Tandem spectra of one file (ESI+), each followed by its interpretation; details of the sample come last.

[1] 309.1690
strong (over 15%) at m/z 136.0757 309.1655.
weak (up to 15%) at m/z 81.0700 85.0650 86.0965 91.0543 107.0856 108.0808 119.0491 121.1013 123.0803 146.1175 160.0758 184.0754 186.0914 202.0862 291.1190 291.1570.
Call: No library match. Formula: undetermined. Fragments with one fitting formula: 146.1175 C7H16NO2+, 136.0757 C8H10NO+, 108.0808 C7H10N+, 91.0543 C7H7+, 86.0965 C5H12N+. tR 2.9 min.

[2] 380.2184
strong (over 15%) at m/z 74.0603 [C3H8NO+] 86.0965 [C5H12N+] 120.0808 [C8H10N+] 142.1226 [C8H16NO+] 166.0863 [C9H12NO2+] 187.1440 [C9H19N2O2+ (C10H11NO3 lost)] 215.1391 [C10H19N2O3+ (C9H11NO2 lost)] 267.1338 [C13H19N2O4+ (C6H11NO lost)].
weak (up to 15%) at m/z 69.0702 125.1074 152.0565 152.1069 [C9H14NO+] 169.1339 197.1285 221.1288 [C12H17N2O2+ (C7H13NO3 lost)] 249.1232 [C13H17N2O3+ (C6H13NO2 lost)] 380.2206 [C19H30N3O5+ precursor].
Call: Tentatively Ile-Thr-Phe, CCC(C)C(N)C(=O)NC(C(=O)NC(Cc1ccccc1)C(=O)O)C(C)O or a related isomer (C19H29N3O5, [M+H]+). Confidence 0.57. tR 2.9 min.
Possible structures for C19H29N3O5 [M+H]+ (probability): 57% Ile-Thr-Phe, CCC(C)C(N)C(=O)NC(C(=O)NC(Cc1ccccc1)C(=O)O)C(C)O | 8% Leu-Thr-Phe, CC(C)CC(N)C(=O)NC(C(=O)NC(Cc1ccccc1)C(=O)O)C(C)O | 35% none of these

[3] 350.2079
strong (over 15%) at m/z 86.0965 [C5H12N+] 120.0807 [C8H10N+] 136.0617 157.1335 [C8H17N2O+ (C10H11NO3 lost)] 166.0862 [C9H12NO2+ (C9H16N2O2 lost)] 185.1283 [C9H17N2O2+ (C9H11NO2 lost)] 191.1177 [C11H15N2O+ (C7H13NO3 lost)] 237.1234 [C12H17N2O3+ (C6H11NO lost)].
weak (up to 15%) at m/z 69.0701 208.0974 219.1127 233.1650 332.1876 332.2247.
Call: [M+H]+ of C18H27N3O4; probably Ile-Ala-Phe, CCC(C)C(N)C(=O)NC(C)C(=O)NC(Cc1ccccc1)C(=O)O or a near isomer. Likely class: Polypeptides. Confidence 0.71. tR 2.9 min.
Possible structures for C18H27N3O4 [M+H]+ (probability): 71% Ile-Ala-Phe, CCC(C)C(N)C(=O)NC(C)C(=O)NC(Cc1ccccc1)C(=O)O | 6% Leu-Ala-Phe, CC(C)CC(N)C(=O)NC(C)C(=O)NC(Cc1ccccc1)C(=O)O | 23% none of these

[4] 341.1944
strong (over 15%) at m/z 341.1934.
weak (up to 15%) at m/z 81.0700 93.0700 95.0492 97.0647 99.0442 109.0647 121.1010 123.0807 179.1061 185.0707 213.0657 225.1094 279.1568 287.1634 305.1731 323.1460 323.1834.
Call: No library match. Formula: undetermined. Neutral losses: H2O to 323.1834, 2 H2O to 305.1731, 3 H2O to 287.1634. Fragments with one fitting formula: 123.0807 C8H11O+, 109.0647 C7H9O+, 99.0442 C5H7O2+, 97.0647 C6H9O+, 95.0492 C6H7O+, 93.0700 C7H9+, 81.0700 C6H9+. tR 3.0 min.

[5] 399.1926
strong (over 15%) at m/z 86.0965 [C5H12N+] 339.1704 [C20H23N2O3+ (C2H4O2 lost)] 399.1935 [C22H27N2O5+ precursor].
weak (up to 15%) at m/z 70.0655 [C4H8N+] 116.0706 [C5H10NO2+] 156.0808 [C11H10N+] 229.1548 [C11H21N2O3+ (C11H6O2 lost)] 234.1286 [C17H16N+ (C5H11NO5 lost)] 248.1070 [C17H14NO+ (C5H13NO4 lost)] 263.1544 [C18H19N2+ (C4H8O5 lost)] 293.1279 [C18H17N2O2+ (C4H10O3 lost)] 294.1487 [C19H20NO2+ (C3H7NO3 lost)] 307.1436 [C19H19N2O2+ (C3H8O3 lost)] 321.1236 [C19H17N2O3+ (C3H10O2 lost)] 321.1598 [C20H21N2O2+ (C2H6O3 lost)] 322.1703 367.1655 [C21H23N2O4+ (CH4O lost)] 381.1829.
Call: Best ion formula, uncertain: C22H27N2O5+. Confidence 0.70. tR 3.0 min.

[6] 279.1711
strong (over 15%) at m/z 72.0811 [C4H10N+] 120.0807 [C8H10N+ (C7H13NO3 lost)] 180.1018 [C10H14NO2+ (C5H9NO lost)].
weak (up to 15%) at m/z 55.0547 [C4H7+] 81.0700 86.0965 [C5H12N+ (C10H11NO3 lost)] 93.0698 99.0439 107.0491 108.0808 111.0805 121.0647 132.1018 [C6H14NO2+ (C9H9NO lost)] 135.0804 163.0752 [C10H11O2+ (C5H12N2O lost)] 172.0757 177.0906 261.1482.
Call: Tentatively COC(=O)C(Cc1ccccc1)NC(=O)C(N)C(C)C or a related isomer (C15H22N2O3, [M+H]+). Confidence 0.58. tR 3.0 min.
Possible structures for C15H22N2O3 [M+H]+ (probability): 58% COC(=O)C(Cc1ccccc1)NC(=O)C(N)C(C)C | 8% methyl 2-(2-aminopentanoylamino)-3-phenylpropanoate, CCCC(N)C(=O)NC(Cc1ccccc1)C(=O)OC | 34% none of these

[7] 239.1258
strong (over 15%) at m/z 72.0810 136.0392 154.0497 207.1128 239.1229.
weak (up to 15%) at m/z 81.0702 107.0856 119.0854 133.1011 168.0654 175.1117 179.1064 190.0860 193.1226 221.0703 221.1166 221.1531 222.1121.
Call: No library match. Formula: undetermined. Fragments with one fitting formula: 168.0654 C8H10NO3+, 119.0854 C9H11+, 81.0702 C6H9+, 72.0810 C4H10N+. tR 3.0 min.

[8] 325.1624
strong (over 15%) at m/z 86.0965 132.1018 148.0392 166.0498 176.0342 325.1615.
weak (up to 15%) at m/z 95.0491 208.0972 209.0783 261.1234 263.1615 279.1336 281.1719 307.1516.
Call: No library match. Formula: undetermined. Fragments with one fitting formula: 132.1018 C6H14NO2+, 86.0965 C5H12N+. tR 3.0 min.

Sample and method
Source given for the study: environmental samples
Acquired on: Q Exactive
Sample: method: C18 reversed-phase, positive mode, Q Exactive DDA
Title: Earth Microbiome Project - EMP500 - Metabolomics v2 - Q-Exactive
